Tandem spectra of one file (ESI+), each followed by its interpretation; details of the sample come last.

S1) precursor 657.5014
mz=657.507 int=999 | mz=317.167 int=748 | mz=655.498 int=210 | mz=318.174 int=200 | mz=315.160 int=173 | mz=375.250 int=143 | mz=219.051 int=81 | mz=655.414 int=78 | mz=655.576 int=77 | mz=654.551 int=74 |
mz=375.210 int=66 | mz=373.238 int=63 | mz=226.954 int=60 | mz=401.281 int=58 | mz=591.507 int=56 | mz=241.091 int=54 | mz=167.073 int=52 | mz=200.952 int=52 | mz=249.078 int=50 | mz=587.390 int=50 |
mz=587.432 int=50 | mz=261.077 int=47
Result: Tentative composition C39H70NaO6+. A better scan would help confirm this. Retention 9.7 min.

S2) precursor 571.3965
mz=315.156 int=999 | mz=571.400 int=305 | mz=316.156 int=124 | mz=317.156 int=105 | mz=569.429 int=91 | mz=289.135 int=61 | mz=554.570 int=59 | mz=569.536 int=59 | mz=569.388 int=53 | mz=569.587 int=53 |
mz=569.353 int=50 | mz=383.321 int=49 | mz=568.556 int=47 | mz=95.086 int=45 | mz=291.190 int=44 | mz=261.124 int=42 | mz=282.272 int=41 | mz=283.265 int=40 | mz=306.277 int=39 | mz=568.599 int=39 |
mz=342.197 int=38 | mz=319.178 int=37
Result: Tentative composition C30H60NaO6S+. Another ion of the same compound would help confirm this. Some main peaks are unassigned, so the spectrum may be mixed. Retention 8.8 min.

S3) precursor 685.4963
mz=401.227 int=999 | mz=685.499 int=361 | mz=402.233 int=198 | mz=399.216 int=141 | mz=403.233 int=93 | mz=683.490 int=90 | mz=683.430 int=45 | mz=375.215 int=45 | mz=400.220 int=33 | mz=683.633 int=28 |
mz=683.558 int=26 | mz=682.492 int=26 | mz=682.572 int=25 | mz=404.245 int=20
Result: Tentative composition C40H70NaO7+. Confidence 0.64. Retention 9.2 min.
Assigned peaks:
- 399.216 = C22H32NaO5+
- 401.227 = C22H34NaO5+
- 685.499 = C40H70NaO7+ precursor

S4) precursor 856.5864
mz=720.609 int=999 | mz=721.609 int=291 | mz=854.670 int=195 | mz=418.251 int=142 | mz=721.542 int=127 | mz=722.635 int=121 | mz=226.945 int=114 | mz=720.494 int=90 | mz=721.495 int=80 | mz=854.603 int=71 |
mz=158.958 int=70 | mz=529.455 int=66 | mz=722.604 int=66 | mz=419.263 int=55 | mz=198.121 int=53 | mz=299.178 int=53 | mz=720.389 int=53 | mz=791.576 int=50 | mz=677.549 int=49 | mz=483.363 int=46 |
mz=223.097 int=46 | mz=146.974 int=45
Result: Tentative composition C48H84NNaO8P+. A better scan would help confirm this. Retention 10.1 min.

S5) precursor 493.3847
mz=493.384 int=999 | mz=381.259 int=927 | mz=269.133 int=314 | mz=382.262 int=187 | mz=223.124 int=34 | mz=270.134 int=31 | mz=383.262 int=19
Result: C28H54NaO5+; most likely C28H54O5 as [M+Na]+. No structure assigned. Confidence 0.84. Retention 9.1 min.
Structure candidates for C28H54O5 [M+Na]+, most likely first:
- 2-ethylhexyl 6-[6-(2-ethylhexoxy)-6-oxohexoxy]hexanoate, CCCCC(CC)COC(=O)CCCCCOCCCCCC(=O)OCC(CC)CCCC, p=0.21
- CCCCC(CC)COC(=O)CC(OCC(CC)CCCC)C(=O)OCC(CC)CCCC (in silico), p=0.03
- other, p=0.76
Assigned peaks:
- 381.259 = C20H38NaO5+
- 493.384 = C28H54NaO5+ precursor

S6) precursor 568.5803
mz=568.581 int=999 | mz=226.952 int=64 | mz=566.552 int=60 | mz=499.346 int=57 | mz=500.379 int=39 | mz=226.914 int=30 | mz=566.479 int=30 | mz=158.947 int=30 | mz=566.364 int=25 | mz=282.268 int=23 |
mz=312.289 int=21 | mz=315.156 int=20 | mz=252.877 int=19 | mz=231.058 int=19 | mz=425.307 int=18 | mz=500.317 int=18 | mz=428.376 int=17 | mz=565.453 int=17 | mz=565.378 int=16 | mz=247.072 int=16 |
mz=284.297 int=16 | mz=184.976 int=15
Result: Reads as inorganic or metal-containing ion. A better scan would help confirm this. Confidence 0.78. Retention 9.0 min.

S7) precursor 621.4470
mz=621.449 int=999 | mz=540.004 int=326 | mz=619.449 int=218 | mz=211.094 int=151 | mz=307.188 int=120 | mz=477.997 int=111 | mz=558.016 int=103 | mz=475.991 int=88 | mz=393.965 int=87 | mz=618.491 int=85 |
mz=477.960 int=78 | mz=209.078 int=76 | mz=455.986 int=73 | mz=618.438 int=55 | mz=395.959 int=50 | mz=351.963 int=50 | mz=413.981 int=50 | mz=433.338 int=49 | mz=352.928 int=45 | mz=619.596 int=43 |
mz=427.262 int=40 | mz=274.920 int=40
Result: Tentative composition C38H62NaO5+. Another ion of the same compound would help confirm this. Retention 9.1 min.

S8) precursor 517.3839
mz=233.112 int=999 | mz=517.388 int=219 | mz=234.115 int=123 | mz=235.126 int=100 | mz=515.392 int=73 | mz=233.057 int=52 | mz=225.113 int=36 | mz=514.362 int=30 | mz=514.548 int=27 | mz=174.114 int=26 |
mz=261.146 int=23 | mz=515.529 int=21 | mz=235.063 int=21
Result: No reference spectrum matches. Candidate ion formulas, none certain: C27H53N2O7+ (75% of fragment height). Retention 8.6 min.

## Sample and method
Source given for the study: animalia
Instrument: maXis
Preparation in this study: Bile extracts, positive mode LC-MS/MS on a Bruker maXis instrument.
Method: positive mode LC-MS/MS, maXis
Material: bile
Title: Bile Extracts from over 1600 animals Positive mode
